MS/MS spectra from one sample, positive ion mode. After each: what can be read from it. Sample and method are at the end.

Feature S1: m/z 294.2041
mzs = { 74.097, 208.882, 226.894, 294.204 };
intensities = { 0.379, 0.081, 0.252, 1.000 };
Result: Best ion formula, uncertain: C15H29NNaO3+. Eluted at 493 s.
Candidates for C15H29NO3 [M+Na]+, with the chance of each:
  0.30 N-Dodecanoyl-N-methylglycine, CCCCCCCCCCCC(=O)N(C)CC(=O)O
  0.70 none of these
Annotated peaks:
  m/z 74.097 C4H12N+
  m/z 294.204 C15H29NNaO3+ (precursor)

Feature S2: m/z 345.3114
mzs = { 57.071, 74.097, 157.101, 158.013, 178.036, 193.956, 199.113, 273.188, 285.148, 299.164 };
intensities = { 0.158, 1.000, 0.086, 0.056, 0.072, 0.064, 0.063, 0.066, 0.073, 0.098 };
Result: Fragments with one fitting formula: 74.097 C4H12N+. Tentative formulas, best first: C19H41N2O3+ (37% of fragment height). Eluted at 494 s.

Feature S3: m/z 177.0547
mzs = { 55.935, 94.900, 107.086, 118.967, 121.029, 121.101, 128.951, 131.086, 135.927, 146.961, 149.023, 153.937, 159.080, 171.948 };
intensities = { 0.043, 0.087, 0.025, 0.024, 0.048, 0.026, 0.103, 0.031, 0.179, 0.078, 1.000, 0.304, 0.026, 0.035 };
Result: [M+H-H2O]+ of C10H10O4; best candidate, uncertain: Monoethyl phthalate, CCOC(=O)c1ccccc1C(=O)O. Eluted at 495 s.
Candidates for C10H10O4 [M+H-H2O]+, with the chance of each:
  0.65 Monoethyl phthalate, CCOC(=O)c1ccccc1C(=O)O
  0.35 none of these
Annotated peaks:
  m/z 121.029 C7H5O2+ (loss of C3H4O)
  m/z 149.023 C8H5O3+ (loss of C2H4)

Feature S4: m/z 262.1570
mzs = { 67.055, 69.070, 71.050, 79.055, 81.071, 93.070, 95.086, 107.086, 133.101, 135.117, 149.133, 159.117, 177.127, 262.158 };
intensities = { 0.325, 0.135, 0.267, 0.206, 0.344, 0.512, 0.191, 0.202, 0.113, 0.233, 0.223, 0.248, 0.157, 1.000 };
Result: Fragments with one fitting formula: 159.117 C12H15+, 149.133 C11H17+, 135.117 C10H15+, 133.101 C10H13+, 107.086 C8H11+, 95.086 C7H11+, 93.070 C7H9+, 81.071 C6H9+, 79.055 C6H7+, 71.050 C4H7O+, 69.070 C5H9+, 67.055 C5H7+. Eluted at 504 s.

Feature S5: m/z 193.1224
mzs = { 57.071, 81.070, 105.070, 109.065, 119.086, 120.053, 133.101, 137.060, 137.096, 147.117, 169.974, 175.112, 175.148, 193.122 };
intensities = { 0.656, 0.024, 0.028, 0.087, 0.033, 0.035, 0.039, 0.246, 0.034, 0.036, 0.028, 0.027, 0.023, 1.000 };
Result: C12H17O2+; most likely C12H16O2 as [M+H]+. No structure assigned. Eluted at 515 s.
Annotated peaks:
  m/z 57.071 C4H9+
  m/z 105.070 C8H9+ (loss of C4H8O2)
  m/z 109.065 C7H9O+ (loss of C5H8O)
  m/z 119.086 C9H11+ (loss of C3H6O2)
  m/z 133.101 C10H13+ (loss of C2H4O2)
  m/z 137.060 C8H9O2+ (loss of C4H8)
  m/z 137.096 C9H13O+ (loss of C3H4O)
  m/z 147.117 C11H15+ (loss of CH2O2)
  m/z 175.112 C12H15O+ (loss of H2O)
  m/z 193.122 C12H17O2+ (precursor)

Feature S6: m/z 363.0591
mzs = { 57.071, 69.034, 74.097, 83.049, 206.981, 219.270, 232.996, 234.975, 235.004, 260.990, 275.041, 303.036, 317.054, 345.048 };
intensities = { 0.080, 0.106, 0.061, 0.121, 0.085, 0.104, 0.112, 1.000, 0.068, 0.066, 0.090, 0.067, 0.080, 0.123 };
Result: C18H20BrO3+; most likely C18H19BrO3 as [M+H]+. No structure assigned. Eluted at 522 s.
Annotated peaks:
  m/z 57.071 C4H9+
  m/z 69.034 C4H5O+
  m/z 83.049 C5H7O+
  m/z 206.981 C10H8Br+
  m/z 232.996 C12H10Br+
  m/z 234.975 C11H8BrO+
  m/z 317.054 C17H18BrO+ (loss of CH2O2)

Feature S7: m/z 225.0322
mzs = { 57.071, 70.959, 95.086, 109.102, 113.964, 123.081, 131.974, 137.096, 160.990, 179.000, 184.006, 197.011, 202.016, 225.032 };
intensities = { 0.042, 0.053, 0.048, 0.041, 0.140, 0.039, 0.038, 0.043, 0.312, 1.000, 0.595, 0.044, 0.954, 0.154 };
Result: Reads as iron adduct ion (FeC8H13N2O2+). Eluted at 531 s.

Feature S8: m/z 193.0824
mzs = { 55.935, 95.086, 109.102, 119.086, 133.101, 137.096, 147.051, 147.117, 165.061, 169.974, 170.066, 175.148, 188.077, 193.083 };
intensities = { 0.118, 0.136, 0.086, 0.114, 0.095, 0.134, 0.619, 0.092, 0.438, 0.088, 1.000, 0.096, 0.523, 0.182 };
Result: Fragments with one fitting formula: 109.102 C8H13+, 95.086 C7H11+. Eluted at 531 s.

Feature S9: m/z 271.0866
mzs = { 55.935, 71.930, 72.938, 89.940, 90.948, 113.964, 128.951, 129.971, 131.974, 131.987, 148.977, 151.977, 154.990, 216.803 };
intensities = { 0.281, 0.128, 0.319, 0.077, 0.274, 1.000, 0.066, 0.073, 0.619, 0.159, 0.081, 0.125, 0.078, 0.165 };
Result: Reads as iron adduct ion (FeC11H21NO3+). Eluted at 542 s.

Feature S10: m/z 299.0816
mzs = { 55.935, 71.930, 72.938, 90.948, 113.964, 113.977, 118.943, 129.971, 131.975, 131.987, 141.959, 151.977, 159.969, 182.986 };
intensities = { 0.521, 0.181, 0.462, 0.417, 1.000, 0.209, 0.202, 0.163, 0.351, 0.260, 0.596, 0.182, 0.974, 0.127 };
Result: Likely inorganic or metal-containing ion. Eluted at 542 s.

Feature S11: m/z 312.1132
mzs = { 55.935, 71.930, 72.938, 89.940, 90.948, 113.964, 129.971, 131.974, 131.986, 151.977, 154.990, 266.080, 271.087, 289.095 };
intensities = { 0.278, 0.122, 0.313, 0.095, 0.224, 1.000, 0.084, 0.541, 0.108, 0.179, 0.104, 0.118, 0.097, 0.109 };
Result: Reads as iron adduct ion (FeC13H24N2O3+). Eluted at 543 s.

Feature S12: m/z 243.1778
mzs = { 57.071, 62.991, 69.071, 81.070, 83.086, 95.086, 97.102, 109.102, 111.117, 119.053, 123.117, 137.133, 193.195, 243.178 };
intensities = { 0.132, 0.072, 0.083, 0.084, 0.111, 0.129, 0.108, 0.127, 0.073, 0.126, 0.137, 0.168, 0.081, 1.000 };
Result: Fragments with one fitting formula: 137.133 C10H17+, 123.117 C9H15+, 111.117 C8H15+, 109.102 C8H13+, 97.102 C7H13+, 95.086 C7H11+, 83.086 C6H11+, 81.070 C6H9+. Eluted at 546 s.

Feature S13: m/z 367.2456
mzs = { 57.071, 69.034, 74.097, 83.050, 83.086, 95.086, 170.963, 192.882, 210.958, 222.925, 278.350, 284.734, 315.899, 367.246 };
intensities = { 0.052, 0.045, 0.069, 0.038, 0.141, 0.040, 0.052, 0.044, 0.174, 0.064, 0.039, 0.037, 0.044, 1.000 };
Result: Best ion formula, uncertain: C19H36NaO5+. This ion alone may not settle the call. Eluted at 548 s.

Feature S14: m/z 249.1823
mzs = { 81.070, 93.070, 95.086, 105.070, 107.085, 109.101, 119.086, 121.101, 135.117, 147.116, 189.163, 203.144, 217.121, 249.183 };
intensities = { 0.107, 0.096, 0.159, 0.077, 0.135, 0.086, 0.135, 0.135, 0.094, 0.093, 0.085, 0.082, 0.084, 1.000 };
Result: C14H26NaO2+; most likely C14H26O2 as [M+Na]+. No structure assigned. This ion alone may not settle the call. Eluted at 554 s.
Annotated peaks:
  m/z 81.070 C6H9+
  m/z 93.070 C7H9+
  m/z 95.086 C7H11+
  m/z 105.070 C8H9+
  m/z 107.085 C8H11+
  m/z 109.101 C8H13+
  m/z 119.086 C9H11+
  m/z 121.101 C9H13+
  m/z 135.117 C10H15+
  m/z 147.116 C11H15+
  m/z 249.183 C14H26NaO2+ (precursor)

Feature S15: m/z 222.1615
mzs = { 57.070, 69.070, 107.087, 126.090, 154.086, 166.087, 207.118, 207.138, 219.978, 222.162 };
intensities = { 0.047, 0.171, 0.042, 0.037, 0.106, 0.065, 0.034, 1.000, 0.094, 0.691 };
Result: Fragments with one fitting formula: 69.070 C5H9+. Eluted at 558 s.

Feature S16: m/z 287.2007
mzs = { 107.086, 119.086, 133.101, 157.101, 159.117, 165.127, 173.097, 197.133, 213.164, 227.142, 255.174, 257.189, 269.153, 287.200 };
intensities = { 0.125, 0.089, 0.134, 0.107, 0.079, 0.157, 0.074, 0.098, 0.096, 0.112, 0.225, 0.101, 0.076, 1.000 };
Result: The ion is C19H27O2+. Eluted at 558 s.
Annotated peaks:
  m/z 107.086 C8H11+
  m/z 119.086 C9H11+
  m/z 133.101 C10H13+
  m/z 157.101 C12H13+
  m/z 159.117 C12H15+
  m/z 165.127 C11H17O+
  m/z 173.097 C12H13O+
  m/z 197.133 C15H17+ (loss of C4H10O2)
  m/z 213.164 C16H21+ (loss of C3H6O2)
  m/z 287.200 C19H27O2+ (precursor)

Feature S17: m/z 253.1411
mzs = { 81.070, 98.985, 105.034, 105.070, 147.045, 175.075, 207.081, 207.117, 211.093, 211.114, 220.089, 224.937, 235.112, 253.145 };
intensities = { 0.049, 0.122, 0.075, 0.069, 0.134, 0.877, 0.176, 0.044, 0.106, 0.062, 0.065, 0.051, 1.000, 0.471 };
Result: Best ion formula, uncertain: C12H22NaO4+. The call may need more than this one scan. Much of the strong signal is not assigned to this ion. Eluted at 559 s.

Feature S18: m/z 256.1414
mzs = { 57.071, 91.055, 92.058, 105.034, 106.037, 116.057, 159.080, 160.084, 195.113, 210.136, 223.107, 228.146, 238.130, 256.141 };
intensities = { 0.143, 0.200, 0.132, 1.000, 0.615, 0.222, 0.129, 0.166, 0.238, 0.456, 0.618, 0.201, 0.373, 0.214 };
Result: The ion is C17H19O2+. What was isolated is the M+1 isotope of that ion. Eluted at 571 s.

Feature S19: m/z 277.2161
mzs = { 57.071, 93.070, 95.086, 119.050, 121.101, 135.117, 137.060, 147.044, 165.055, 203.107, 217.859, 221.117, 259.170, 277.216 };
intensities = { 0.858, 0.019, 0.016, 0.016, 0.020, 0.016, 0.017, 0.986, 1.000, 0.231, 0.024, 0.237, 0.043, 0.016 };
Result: The ion is C18H29O2+. Eluted at 581 s.

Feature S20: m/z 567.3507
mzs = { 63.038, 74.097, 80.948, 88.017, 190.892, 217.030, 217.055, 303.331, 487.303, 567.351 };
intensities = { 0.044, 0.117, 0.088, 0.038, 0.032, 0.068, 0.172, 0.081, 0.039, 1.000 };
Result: The ion is C29H52NaO9+. This ion alone may not settle the call. Eluted at 590 s.

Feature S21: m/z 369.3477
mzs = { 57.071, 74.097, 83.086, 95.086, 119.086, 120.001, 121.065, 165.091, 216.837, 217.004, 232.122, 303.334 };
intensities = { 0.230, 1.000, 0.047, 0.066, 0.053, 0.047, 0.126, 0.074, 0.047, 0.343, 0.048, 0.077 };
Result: Best ion formula, uncertain: C22H45N2O2+. Eluted at 593 s.
Annotated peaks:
  m/z 57.071 C4H9+
  m/z 74.097 C4H12N+
  m/z 83.086 C6H11+
  m/z 95.086 C7H11+
  m/z 119.086 C9H11+
  m/z 121.065 C8H9O+
  m/z 165.091 C10H13O2+

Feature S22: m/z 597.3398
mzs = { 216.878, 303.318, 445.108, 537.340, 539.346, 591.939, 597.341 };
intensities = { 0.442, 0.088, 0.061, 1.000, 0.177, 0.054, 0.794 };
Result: The ion is C30H54KO9+. This ion alone may not settle the call. Eluted at 601 s.

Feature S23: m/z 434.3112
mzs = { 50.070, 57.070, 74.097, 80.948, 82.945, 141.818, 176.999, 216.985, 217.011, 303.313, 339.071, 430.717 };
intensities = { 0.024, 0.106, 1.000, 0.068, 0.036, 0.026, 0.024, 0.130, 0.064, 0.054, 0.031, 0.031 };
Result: Best ion formula, uncertain: C22H44NO7+. This scan alone may not settle the call. Eluted at 612 s.
Annotated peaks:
  m/z 57.070 C4H9+
  m/z 74.097 C4H12N+

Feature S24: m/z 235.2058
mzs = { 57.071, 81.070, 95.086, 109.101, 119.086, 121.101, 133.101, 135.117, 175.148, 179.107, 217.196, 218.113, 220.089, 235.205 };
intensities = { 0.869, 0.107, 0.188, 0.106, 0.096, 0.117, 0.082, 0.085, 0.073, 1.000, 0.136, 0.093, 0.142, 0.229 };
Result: The ion is C16H27O+. Eluted at 615 s.
Annotated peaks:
  m/z 57.071 C4H9+
  m/z 81.070 C6H9+
  m/z 95.086 C7H11+
  m/z 109.101 C8H13+
  m/z 119.086 C9H11+
  m/z 121.101 C9H13+
  m/z 133.101 C10H13+
  m/z 135.117 C10H15+
  m/z 175.148 C13H19+ (loss of C3H8O)
  m/z 217.196 C16H25+ (loss of H2O)
  m/z 235.205 C16H27O+ (precursor)

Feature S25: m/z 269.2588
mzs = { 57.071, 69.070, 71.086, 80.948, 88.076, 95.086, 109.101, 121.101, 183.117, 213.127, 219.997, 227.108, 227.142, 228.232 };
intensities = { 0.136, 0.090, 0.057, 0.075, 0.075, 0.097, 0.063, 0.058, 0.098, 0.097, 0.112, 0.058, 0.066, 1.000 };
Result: Tentatively Tetradecanamide, CCCCCCCCCCCCCC(N)=O or a related isomer (C14H29NO, [M+CH3CN+H]+). This ion alone may not settle the call. Eluted at 619 s.
Annotated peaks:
  m/z 57.071 C4H9+
  m/z 69.070 C5H9+
  m/z 71.086 C5H11+
  m/z 88.076 C4H10NO+
  m/z 95.086 C7H11+
  m/z 109.101 C8H13+
  m/z 121.101 C9H13+
  m/z 228.232 C14H30NO+ (loss of C2H3N)

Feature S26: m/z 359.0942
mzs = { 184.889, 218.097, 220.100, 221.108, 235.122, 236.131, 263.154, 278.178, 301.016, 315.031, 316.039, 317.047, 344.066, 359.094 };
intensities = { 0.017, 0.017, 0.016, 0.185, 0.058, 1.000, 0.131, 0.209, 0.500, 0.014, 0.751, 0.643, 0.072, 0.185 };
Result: Losses from the precursor: C3H6 to 317.047. Tentative formulas, best first: C14H20ClN4O3S+ (71% of fragment height). Eluted at 622 s.

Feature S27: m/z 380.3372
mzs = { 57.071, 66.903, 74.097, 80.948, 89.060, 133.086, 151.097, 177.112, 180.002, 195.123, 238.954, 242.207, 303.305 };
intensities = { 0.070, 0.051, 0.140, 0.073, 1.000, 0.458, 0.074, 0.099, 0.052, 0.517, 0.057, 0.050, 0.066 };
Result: Tentatively 3,6,9,12-Tetraoxatetracosan-1-ol, CCCCCCCCCCCCOCCOCCOCCOCCO or a related isomer (C20H42O5, [M+NH4]+). Eluted at 626 s.
Candidates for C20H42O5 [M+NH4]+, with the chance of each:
  0.67 3,6,9,12-Tetraoxatetracosan-1-ol, CCCCCCCCCCCCOCCOCCOCCOCCO
  0.09 2-[2-[2-(2-dodecan-2-yloxyethoxy)ethoxy]ethoxy]ethanol, CCCCCCCCCCC(C)OCCOCCOCCOCCO
  0.06 2-[2-[2-(2-dodecan-3-yloxyethoxy)ethoxy]ethoxy]ethanol, CCCCCCCCCC(CC)OCCOCCOCCOCCO
  0.18 none of these
Annotated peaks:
  m/z 57.071 C4H9+
  m/z 151.097 C6H15O4+
  m/z 195.123 C8H19O5+

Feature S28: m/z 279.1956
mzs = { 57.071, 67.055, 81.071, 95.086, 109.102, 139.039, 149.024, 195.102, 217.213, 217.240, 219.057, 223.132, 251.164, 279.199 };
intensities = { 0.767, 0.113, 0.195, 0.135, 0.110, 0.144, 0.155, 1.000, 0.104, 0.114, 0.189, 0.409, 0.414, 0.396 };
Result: C17H27O3+; most likely C17H26O3 as [M+H]+. No structure assigned. Eluted at 628 s.
Candidates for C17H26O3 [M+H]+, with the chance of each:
  0.50 ethyl 3,5-ditert-butyl-4-hydroxybenzoate, CCOC(=O)c1cc(C(C)(C)C)c(O)c(C(C)(C)C)c1
  0.50 none of these
Annotated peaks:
  m/z 57.071 C4H9+
  m/z 67.055 C5H7+
  m/z 81.071 C6H9+
  m/z 95.086 C7H11+
  m/z 109.102 C8H13+
  m/z 139.039 C7H7O3+
  m/z 195.102 C11H15O3+ (loss of C6H12)
  m/z 251.164 C15H23O3+ (loss of C2H4)
  m/z 279.199 C17H27O3+ (precursor)

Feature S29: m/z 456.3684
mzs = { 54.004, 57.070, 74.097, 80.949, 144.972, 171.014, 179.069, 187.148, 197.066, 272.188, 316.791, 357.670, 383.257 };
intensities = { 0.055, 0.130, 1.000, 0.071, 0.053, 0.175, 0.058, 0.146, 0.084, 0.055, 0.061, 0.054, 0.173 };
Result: Fragments with one fitting formula: 74.097 C4H12N+, 57.070 C4H9+. Tentative formulas, best first: C26H50NO5+ (30% of fragment height). Eluted at 635 s.

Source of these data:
Source given for the study: environmental samples
Mass spectrometer: Q Exactive HF
Preparation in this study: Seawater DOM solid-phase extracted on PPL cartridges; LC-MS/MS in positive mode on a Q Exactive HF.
Study design: Dissolved organic matter extracted from seawater by PPL solid-phase extraction was profiled by untargeted LC-MS/MS in positive mode. Samples include ocean casts and shipboard incubation experiments (E1-E3) with time zero and final or later time points.
Setting: incubation experiment E2
Method: LC-MS/MS positive mode, Q Exactive HF
Material: seawater dissolved organic matter
Extract: PPL solid-phase extraction
Dataset: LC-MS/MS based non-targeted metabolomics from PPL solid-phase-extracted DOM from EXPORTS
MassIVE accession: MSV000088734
